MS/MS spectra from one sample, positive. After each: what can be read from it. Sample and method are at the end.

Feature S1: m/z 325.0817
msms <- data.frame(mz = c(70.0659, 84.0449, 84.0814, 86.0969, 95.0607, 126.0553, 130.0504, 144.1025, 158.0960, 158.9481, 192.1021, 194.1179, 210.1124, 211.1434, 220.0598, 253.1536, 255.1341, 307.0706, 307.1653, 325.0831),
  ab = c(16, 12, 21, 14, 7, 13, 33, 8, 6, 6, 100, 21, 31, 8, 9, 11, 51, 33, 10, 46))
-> Best ion formula, uncertain: C17H13N2O5+. This ion alone may not settle the call. Eluted at 1.9 min.

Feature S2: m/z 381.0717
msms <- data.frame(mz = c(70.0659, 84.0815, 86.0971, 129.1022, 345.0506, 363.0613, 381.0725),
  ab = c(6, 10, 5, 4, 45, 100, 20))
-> Precursor loses H2O to 363.0613, 2 H2O to 345.0506. By mass alone: 84.0815 C5H10N+, 70.0659 C4H8N+. Ranked ion formulas (unconfirmed): C19H13N2O7+, score 0.89. The first would be C19H12N2O7 as [M+H]+. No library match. Eluted at 2.0 min.

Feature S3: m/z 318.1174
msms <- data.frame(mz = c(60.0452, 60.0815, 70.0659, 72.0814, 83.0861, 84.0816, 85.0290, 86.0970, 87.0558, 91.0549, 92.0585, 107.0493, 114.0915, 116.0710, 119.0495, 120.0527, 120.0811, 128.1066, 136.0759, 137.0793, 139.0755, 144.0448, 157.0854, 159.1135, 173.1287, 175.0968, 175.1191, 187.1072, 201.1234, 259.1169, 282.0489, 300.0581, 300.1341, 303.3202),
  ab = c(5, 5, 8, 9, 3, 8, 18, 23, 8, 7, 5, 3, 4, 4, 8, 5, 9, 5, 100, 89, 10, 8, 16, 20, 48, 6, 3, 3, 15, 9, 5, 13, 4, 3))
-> Best ion formula, uncertain: C16H17N2O5+. The selected precursor is its M+1 isotope peak. Eluted at 2.0 min.

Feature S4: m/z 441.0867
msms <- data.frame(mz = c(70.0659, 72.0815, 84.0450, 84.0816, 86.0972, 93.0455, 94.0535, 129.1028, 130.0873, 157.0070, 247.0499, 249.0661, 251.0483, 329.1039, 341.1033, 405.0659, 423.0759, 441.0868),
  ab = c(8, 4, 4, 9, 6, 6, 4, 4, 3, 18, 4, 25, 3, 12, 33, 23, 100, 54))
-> Precursor loses H2O to 423.0759, 2 H2O to 405.0659. By mass alone: 93.0455 C5H5N2+, 86.0972 C5H12N+, 84.0816 C5H10N+, 70.0659 C4H8N+. Ranked ion formulas (unconfirmed): C20H17N4O6S+, score 0.26. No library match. Eluted at 2.0 min.

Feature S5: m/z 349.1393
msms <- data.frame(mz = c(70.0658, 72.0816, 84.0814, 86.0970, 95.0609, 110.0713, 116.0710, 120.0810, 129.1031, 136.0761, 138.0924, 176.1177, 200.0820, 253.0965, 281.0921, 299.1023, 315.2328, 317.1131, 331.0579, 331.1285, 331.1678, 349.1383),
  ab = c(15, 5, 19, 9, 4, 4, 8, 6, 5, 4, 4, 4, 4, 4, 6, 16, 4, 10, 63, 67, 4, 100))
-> C17H21N2O6+; most likely C17H20N2O6 as [M+H]+. No structure assigned. Eluted at 2.1 min.
Peaks:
- 70.0658 = C4H8N+
- 72.0816 = C4H10N+
- 84.0814 = C5H10N+
- 86.0970 = C5H12N+
- 95.0609 = C5H7N2+
- 116.0710 = C5H10NO2+
- 120.0810 = C8H10N+
- 129.1031 = C6H13N2O+
- 136.0761 = C8H10NO+
- 138.0924 = C8H12NO+
- 281.0921 = C16H13N2O3+ loss of CH8O3
- 299.1023 = C16H15N2O4+ loss of CH6O2
- 317.1131 = C16H17N2O5+ loss of CH4O
- 331.1285 = C17H19N2O5+ loss of H2O
- 349.1383 = precursor

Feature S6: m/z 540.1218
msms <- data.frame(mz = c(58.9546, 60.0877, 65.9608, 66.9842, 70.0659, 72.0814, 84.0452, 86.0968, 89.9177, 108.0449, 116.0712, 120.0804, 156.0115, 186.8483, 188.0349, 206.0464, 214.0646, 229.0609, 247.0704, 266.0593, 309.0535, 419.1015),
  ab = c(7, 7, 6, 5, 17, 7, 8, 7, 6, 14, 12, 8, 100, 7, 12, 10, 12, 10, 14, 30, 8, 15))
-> C21H26N5O8S2+; most likely C21H25N5O8S2 as [M+H]+. No structure assigned. Eluted at 2.1 min.
Peaks:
- 66.9842 = H3O2S+
- 70.0659 = C4H8N+
- 72.0814 = C4H10N+
- 84.0452 = C4H6NO+
- 86.0968 = C5H12N+
- 108.0449 = C6H6NO+
- 116.0712 = C5H10NO2+
- 120.0804 = C8H10N+
- 156.0115 = C6H6NO2S+
- 419.1015 = C18H19N4O6S+

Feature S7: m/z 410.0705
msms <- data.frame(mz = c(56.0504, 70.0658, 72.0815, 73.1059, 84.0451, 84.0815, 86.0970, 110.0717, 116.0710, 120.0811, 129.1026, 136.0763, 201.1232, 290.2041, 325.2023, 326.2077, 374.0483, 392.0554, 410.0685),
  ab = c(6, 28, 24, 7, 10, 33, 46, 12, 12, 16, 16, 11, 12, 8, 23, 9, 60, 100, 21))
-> By mass alone: 136.0763 C8H10NO+, 129.1026 C6H13N2O+, 120.0811 C8H10N+, 116.0710 C5H10NO2+, 110.0717 C5H8N3+, 86.0970 C5H12N+, 84.0815 C5H10N+, 84.0451 C4H6NO+, 72.0815 C4H10N+, 70.0658 C4H8N+. Often a marker: 120.0811 (phenylalanine immonium), 86.0970 (leucine or isoleucine immonium), 84.0815 (lysine or pipecolate immonium); isomers are possible. No formula scored well. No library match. Eluted at 2.1 min.

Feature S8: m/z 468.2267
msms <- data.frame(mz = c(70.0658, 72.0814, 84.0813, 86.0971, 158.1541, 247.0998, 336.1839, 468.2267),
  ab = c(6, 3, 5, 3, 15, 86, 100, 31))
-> Precursor loses C5H8O4 to 336.1839. By mass alone: 158.1541 C9H20NO+, 70.0658 C4H8N+. Ranked ion formulas (unconfirmed): C20H38NO9S+, score 0.28. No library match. Eluted at 2.1 min.

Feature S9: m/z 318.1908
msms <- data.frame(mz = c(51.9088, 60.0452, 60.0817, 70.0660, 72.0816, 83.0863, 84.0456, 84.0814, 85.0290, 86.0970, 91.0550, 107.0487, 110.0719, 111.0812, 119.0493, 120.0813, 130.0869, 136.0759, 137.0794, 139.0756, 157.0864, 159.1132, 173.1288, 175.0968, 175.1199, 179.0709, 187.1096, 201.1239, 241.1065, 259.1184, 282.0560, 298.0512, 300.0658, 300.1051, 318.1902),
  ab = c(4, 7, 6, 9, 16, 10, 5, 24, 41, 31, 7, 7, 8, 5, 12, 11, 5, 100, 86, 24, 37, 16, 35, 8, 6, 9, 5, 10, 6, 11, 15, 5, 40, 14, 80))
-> A weak lead: CAR 8:1;O2, C15H27NO6, [M+H]+. This scan alone may not settle the call. Eluted at 2.1 min.
Peaks:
- 60.0452 = C2H6NO+
- 60.0817 = C3H10N+
- 70.0660 = C4H8N+
- 72.0816 = C4H10N+
- 83.0863 = C6H11+
- 84.0456 = C4H6NO+
- 84.0814 = C5H10N+
- 85.0290 = C4H5O2+
- 86.0970 = C5H12N+
- 91.0550 = C7H7+
- 107.0487 = C7H7O+
- 111.0812 = C7H11O+
- 119.0493 = C8H7O+
- 120.0813 = C8H10N+
- 130.0869 = C6H12NO2+
- 136.0759 = C8H10NO+
- 139.0756 = C8H11O2+
- 157.0864 = C8H13O3+
- 175.0968 = C8H15O4+
- 259.1184 = C12H19O6+ loss of C3H9N
- 318.1902 = precursor

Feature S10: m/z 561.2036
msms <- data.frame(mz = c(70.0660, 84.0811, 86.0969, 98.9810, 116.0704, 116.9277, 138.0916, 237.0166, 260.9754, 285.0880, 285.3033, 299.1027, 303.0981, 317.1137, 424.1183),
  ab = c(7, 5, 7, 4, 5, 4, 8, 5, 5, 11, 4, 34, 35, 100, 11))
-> By mass alone: 138.0916 C8H12NO+, 86.0969 C5H12N+. No formula scored well. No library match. Eluted at 2.1 min.

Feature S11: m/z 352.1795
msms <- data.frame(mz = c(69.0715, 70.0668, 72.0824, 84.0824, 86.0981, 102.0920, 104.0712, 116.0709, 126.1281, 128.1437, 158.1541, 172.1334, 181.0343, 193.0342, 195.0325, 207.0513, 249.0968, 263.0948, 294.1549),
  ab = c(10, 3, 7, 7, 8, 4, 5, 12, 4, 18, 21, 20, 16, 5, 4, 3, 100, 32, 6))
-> By mass alone: 172.1334 C9H18NO2+, 158.1541 C9H20NO+, 128.1437 C8H18N+, 116.0709 C5H10NO2+. No formula scored well. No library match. Eluted at 2.1 min.

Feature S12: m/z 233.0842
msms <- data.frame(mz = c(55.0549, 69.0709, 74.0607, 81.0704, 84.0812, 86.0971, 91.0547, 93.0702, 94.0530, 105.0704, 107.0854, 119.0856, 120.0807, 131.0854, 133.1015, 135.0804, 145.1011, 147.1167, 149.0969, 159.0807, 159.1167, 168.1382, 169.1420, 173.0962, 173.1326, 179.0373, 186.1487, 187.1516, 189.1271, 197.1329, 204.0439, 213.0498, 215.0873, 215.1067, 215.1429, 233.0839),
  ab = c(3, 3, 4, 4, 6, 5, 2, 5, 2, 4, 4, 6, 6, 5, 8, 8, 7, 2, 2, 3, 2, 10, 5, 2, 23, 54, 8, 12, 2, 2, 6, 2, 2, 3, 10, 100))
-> By mass alone: 145.1011 C11H13+, 131.0854 C10H11+, 120.0807 C8H10N+, 119.0856 C9H11+, 107.0854 C8H11+, 105.0704 C8H9+, 93.0702 C7H9+, 81.0704 C6H9+, 55.0549 C4H7+. No formula scored well. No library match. Eluted at 2.2 min.

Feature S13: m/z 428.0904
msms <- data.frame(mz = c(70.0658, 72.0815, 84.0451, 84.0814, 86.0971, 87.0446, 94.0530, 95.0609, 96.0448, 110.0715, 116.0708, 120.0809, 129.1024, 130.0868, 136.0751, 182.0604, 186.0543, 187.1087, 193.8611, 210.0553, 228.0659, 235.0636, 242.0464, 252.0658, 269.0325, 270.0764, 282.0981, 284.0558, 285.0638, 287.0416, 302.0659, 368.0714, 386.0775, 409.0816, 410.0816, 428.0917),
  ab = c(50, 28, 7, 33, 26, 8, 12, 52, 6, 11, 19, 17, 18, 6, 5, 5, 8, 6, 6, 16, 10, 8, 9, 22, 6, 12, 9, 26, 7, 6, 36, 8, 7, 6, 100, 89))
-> Precursor loses H2O to 410.0816. By mass alone: 130.0868 C6H12NO2+, 129.1024 C6H13N2O+, 120.0809 C8H10N+, 116.0708 C5H10NO2+, 110.0715 C5H8N3+, 96.0448 C5H6NO+, 95.0609 C5H7N2+, 87.0446 C4H7O2+, 86.0971 C5H12N+, 84.0814 C5H10N+, 84.0451 C4H6NO+, 72.0815 C4H10N+, 70.0658 C4H8N+. Often a marker: 120.0809 (phenylalanine immonium), 86.0971 (leucine or isoleucine immonium), 84.0814 (lysine or pipecolate immonium); isomers are possible. Ranked ion formulas (unconfirmed): C20H18N3O6S+, score 0.20. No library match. Eluted at 2.2 min.

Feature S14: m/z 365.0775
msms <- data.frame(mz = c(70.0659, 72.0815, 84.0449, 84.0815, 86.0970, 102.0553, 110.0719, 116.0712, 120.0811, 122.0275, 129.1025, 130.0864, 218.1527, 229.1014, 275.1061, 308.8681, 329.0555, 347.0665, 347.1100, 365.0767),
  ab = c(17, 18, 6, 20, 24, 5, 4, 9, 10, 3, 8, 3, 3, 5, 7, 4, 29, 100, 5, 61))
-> Precursor loses H2O to 347.0665. Ranked ion formulas (unconfirmed): C19H13N2O6+, score 0.59. The first would be C19H12N2O6 as [M+H]+. Under C19H13N2O6+: assigned ions: 347.0665 C19H11N2O5+, 229.1014 C18H13+. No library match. Eluted at 2.2 min.

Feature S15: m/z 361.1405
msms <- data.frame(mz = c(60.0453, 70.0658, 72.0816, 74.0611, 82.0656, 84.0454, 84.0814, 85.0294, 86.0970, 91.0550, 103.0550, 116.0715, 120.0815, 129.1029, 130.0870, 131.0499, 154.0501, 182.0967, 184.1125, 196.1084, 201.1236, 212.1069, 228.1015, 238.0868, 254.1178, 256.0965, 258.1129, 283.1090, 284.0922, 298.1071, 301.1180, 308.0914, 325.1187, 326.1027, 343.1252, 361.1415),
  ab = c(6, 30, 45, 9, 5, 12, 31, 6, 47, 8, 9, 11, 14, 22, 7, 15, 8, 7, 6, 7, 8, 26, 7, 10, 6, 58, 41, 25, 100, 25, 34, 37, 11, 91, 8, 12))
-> By mass alone: 154.0501 C7H8NO3+, 130.0870 C6H12NO2+, 129.1029 C6H13N2O+, 120.0815 C8H10N+, 103.0550 C8H7+, 91.0550 C7H7+, 86.0970 C5H12N+, 84.0814 C5H10N+, 82.0656 C5H8N+, 70.0658 C4H8N+. Often a marker: 86.0970 (leucine or isoleucine immonium), 84.0814 (lysine or pipecolate immonium), 70.0658 (proline immonium); isomers are possible. Ranked ion formulas (unconfirmed): C18H21N2O6+, score 0.11. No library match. Eluted at 2.2 min.

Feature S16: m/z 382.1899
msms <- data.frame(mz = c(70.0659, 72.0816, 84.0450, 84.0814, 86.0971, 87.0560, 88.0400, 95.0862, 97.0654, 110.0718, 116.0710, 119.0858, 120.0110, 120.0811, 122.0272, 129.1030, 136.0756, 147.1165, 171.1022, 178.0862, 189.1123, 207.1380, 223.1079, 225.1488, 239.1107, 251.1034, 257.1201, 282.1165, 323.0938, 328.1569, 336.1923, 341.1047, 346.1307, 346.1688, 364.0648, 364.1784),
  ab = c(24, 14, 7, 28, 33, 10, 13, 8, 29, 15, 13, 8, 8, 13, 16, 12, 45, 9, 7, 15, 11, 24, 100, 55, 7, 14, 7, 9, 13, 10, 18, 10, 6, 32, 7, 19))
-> Precursor loses 2 H2O to 346.1688. By mass alone: 171.1022 C9H15O3+, 147.1165 C11H15+, 129.1030 C6H13N2O+, 120.0811 C8H10N+, 119.0858 C9H11+, 116.0710 C5H10NO2+, 110.0718 C5H8N3+, 97.0654 C6H9O+, 95.0862 C7H11+, 88.0400 C3H6NO2+, 87.0560 C3H7N2O+, 86.0971 C5H12N+, 84.0814 C5H10N+, 84.0450 C4H6NO+, 72.0816 C4H10N+, 70.0659 C4H8N+. Often a marker: 110.0718 (histidine immonium), 86.0971 (leucine or isoleucine immonium), 84.0814 (lysine or pipecolate immonium); isomers are possible. No formula scored well. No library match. Eluted at 2.3 min.

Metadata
Organism or sample type: Homo sapiens
MS platform: Q Exactive
Sample metadata: method: C18 reverse phase, ESI positive, Q Exactive; treatment: anti-inflammatory diet; clinical group: rheumatoid arthritis; material: feces; time: visit T3; extract: methanol-water (1:1)
Study: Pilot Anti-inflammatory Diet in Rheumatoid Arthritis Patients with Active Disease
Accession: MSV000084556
